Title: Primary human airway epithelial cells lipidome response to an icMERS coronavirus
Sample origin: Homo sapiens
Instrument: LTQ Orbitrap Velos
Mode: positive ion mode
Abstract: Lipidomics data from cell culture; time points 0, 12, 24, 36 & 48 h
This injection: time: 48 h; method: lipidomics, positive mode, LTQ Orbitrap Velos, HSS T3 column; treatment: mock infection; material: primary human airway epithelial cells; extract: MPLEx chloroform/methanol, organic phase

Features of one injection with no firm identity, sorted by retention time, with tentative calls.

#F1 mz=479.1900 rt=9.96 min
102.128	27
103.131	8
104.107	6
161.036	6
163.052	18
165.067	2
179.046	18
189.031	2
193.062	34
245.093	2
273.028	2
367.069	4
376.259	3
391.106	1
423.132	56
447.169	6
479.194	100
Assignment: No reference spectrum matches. Formula: undetermined. By mass alone: 104.107 C5H14NO+, 102.128 C6H16N+.

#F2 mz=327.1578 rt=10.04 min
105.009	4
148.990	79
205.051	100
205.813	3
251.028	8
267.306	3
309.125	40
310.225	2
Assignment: Ion formula C20H23O4+; adduct and structure open. A better scan would help confirm this. Some main peaks are unassigned, so the spectrum may be mixed.

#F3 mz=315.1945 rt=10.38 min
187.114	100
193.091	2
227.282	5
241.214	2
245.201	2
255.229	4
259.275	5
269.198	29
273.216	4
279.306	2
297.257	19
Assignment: Ion formula C20H27O3+; adduct and structure open. A better scan would help confirm this. Some main peaks are unassigned, so the spectrum may be mixed.

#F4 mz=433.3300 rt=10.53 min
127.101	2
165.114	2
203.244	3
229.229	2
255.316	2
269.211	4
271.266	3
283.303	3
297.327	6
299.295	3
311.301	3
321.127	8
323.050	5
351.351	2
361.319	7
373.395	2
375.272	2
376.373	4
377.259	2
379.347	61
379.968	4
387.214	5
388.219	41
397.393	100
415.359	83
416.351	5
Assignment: Ion formula C27H45O4+; adduct and structure open. A better scan would help confirm this. Some main peaks are unassigned, so the spectrum may be mixed.

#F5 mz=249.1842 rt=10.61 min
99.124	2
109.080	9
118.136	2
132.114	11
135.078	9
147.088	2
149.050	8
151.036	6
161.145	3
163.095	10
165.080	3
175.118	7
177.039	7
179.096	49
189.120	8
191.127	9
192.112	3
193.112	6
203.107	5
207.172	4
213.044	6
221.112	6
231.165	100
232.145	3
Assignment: Ion formula C16H25O2+; adduct and structure open. A better scan would help confirm this. Some main peaks are unassigned, so the spectrum may be mixed.

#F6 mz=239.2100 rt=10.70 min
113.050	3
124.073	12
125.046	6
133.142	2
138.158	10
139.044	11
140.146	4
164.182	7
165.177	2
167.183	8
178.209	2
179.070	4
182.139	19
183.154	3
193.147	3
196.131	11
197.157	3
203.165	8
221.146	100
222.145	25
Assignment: Ion formula C14H27N2O+; adduct and structure open. A better scan would help confirm this. Some main peaks are unassigned, so the spectrum may be mixed.

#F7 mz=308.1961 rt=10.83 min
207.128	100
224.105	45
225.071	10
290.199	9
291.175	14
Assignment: Ion formula C16H26N3O3+; adduct and structure open. A better scan would help confirm this. Some main peaks are unassigned, so the spectrum may be mixed.

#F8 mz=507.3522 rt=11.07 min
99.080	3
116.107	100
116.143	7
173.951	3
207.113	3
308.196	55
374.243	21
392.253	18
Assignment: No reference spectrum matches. Formula candidates: C27H47N4O5+ (score 0.26, explains 88%). By mass alone: 116.143 C7H18N+, 116.107 C6H14NO+.

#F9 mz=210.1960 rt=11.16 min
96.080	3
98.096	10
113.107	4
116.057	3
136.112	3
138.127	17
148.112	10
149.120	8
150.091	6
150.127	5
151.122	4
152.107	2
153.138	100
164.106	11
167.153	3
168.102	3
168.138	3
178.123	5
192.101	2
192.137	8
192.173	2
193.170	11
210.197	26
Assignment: Likely formula C12H23N3 ([M+H]+, ion C12H24N3+). (p = 0.83).
Annotated peaks: 210.197 C12H24N3+ (precursor); 193.170 C12H21N2+; 153.138 C9H17N2+; 151.122 C9H15N2+; 150.127 C10H16N+; 138.127 C9H16N+; 98.096 C6H12N+

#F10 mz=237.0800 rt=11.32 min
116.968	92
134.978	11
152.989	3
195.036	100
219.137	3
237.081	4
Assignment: Probably not a sample metabolite as such: calcium adduct ion, CaC8H21O3S+. (p = 0.93)

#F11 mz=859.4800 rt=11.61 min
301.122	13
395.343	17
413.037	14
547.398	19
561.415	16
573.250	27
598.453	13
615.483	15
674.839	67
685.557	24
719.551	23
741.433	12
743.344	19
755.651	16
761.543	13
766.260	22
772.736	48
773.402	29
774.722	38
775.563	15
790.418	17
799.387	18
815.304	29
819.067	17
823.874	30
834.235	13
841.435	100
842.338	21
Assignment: Tentative composition C42H71N2O16+. Another ion of the same compound would help confirm this. Some main peaks are unassigned, so the spectrum may be mixed.

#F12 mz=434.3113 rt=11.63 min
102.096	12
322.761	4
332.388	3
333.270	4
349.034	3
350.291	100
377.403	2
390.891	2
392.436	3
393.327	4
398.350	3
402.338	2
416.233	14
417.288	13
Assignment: Tentative composition C22H44NO7+. Another ion of the same compound would help confirm this. (p = 0.59).
Annotated peaks: 350.291 C18H40NO5+

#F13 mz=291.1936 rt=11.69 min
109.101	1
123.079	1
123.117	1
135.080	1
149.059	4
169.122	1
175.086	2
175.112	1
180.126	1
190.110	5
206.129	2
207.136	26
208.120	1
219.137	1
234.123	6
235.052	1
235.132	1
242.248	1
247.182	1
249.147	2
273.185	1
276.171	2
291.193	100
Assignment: Tentative composition C18H27O3+. The call may need more than this one scan.

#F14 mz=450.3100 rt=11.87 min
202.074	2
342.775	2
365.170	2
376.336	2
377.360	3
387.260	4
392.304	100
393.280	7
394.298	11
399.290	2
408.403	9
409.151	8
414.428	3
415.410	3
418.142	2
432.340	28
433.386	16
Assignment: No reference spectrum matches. Formula candidates: C28H40N3O2+ (score 0.10, explains 34%).

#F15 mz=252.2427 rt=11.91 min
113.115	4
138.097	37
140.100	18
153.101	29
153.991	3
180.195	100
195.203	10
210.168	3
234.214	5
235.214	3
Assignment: Ion formula C15H30N3+; adduct and structure open. A better scan would help confirm this. Some main peaks are unassigned, so the spectrum may be mixed.

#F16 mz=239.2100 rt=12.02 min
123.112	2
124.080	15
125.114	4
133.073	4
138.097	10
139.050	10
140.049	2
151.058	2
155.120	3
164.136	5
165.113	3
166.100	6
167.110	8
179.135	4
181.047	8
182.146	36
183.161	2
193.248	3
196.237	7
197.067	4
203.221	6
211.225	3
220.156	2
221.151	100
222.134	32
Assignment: Ion formula C14H27N2O+; adduct and structure open. A better scan would help confirm this. Some main peaks are unassigned, so the spectrum may be mixed.

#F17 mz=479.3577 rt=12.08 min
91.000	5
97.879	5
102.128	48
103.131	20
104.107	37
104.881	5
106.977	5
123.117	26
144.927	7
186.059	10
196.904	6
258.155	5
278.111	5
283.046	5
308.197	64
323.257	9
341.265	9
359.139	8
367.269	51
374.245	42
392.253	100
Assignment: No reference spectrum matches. Formula candidates: C26H47N4O4+ (score 0.30, explains 66%). By mass alone: 123.117 C9H15+, 104.107 C5H14NO+, 102.128 C6H16N+. Possible markers: 104.107 (choline).

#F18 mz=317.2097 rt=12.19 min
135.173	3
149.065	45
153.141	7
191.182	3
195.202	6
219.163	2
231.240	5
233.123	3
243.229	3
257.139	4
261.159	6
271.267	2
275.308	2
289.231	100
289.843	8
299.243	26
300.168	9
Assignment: Ion formula C20H29O3+; adduct and structure open. A better scan would help confirm this. Some main peaks are unassigned, so the spectrum may be mixed.

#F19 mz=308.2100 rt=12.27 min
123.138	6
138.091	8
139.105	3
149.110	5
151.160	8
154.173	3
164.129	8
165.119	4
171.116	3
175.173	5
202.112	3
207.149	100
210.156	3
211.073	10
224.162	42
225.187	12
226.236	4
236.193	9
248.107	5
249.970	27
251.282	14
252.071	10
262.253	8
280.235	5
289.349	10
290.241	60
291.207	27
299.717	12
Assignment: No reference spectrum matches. Formula: undetermined.
